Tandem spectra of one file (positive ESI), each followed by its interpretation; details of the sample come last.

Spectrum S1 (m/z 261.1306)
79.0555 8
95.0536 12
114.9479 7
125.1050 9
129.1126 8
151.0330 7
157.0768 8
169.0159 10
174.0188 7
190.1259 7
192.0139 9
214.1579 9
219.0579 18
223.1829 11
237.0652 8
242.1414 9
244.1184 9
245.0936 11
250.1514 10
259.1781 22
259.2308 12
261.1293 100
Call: Small ions: 129.1126 C5H13N4+. tR 0.6 min.

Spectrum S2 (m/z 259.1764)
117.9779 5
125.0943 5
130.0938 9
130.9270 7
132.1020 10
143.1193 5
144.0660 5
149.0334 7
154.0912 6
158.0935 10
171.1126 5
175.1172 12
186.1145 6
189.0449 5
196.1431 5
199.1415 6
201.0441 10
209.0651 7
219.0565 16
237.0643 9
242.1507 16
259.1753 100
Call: Best ion formula, uncertain: C11H23N4O3+. A better scan would help confirm this. tR 0.7 min.

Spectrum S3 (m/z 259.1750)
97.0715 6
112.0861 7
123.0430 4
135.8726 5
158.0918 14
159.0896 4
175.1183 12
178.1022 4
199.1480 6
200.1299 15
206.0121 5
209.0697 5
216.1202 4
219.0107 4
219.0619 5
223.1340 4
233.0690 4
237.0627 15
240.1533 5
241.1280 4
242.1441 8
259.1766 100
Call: Best ion formula, uncertain: C11H23N4O3+. A better scan would help confirm this. tR 0.7 min.

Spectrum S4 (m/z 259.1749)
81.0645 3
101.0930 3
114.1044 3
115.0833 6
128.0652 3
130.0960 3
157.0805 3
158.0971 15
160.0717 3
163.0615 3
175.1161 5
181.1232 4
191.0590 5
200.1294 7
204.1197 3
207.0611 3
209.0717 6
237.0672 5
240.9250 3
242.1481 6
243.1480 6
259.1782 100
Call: Mass differences fit NH3 to 242.1481. Small ions: 130.0960 C5H12N3O+. tR 0.7 min.

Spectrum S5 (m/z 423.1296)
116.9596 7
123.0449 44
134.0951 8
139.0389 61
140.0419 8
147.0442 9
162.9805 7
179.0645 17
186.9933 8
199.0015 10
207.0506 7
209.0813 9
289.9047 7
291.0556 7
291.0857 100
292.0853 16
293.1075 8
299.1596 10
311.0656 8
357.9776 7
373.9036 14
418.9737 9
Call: [M+H]+ of C20H22O10; a weak lead is Oc1ccc(C2Oc3cc(OC4OCC(O)C(O)C4O)cc(O)c3CC2O)cc1O or something close to it. Likely class: Flavonoids. Estimated probability 0.58. tR 0.7 min.
Annotated peaks: m/z 139.0389 C7H7O3+; m/z 147.0442 C9H7O2+; m/z 291.0857 C15H15O6+
Candidates for C20H22O10 [M+H]+, with the chance of each: Oc1ccc(C2Oc3cc(OC4OCC(O)C(O)C4O)cc(O)c3CC2O)cc1O (0.15); OCC1OC(Oc2cc(O)c3c(c2)OC(c2ccc(O)c(O)c2)C(O)C3)C(O)C1O (0.06); something else (0.79)

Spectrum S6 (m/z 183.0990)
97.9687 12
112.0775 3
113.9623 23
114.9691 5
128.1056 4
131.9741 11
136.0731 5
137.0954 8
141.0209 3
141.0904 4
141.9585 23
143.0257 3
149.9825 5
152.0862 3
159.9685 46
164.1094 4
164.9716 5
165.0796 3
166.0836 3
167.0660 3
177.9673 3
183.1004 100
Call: Reads as inorganic or metal-containing ion. Estimated probability 0.80. tR 0.8 min.

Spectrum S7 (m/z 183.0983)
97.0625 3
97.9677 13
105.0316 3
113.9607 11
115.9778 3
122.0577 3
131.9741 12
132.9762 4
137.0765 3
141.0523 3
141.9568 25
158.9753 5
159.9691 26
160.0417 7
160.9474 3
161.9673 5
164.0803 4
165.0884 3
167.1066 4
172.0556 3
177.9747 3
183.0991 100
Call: Reads as inorganic or metal-containing ion. Estimated probability 0.80. tR 0.8 min.

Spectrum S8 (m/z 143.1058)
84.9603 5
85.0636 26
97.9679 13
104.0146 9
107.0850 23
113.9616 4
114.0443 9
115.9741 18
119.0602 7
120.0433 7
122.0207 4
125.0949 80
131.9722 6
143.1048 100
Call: Ion formula C8H15O2+; adduct and structure open. A better scan would help confirm this. Estimated probability 0.92. tR 0.8 min.
Annotated peaks: m/z 85.0636 C5H9O+ (C3H6O lost); m/z 107.0850 C8H11+ (2 H2O lost); m/z 125.0949 C8H13O+ (H2O lost); m/z 143.1048 C8H15O2+ precursor
Candidates for C8H14O2 [M+H]+, with the chance of each: gamma-Octanolactone, CCCCC1CCC(=O)O1 (0.11); 4-butyloxolan-2-one, CCCCC1COC(=O)C1 (0.04); 1-(5-methyloxolan-2-yl)prop-2-en-1-ol, C=CC(O)C1CCC(C)O1 (0.03); something else (0.82)

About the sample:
Source: Homo sapiens
Mass spectrometer: maXis
Preparation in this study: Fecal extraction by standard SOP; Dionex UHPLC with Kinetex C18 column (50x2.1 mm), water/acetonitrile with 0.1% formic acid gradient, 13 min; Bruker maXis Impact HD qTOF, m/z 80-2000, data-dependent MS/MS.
Material: feces
Title: Danone fermentation study
Keywords: fecal, fermentation, fermented foods
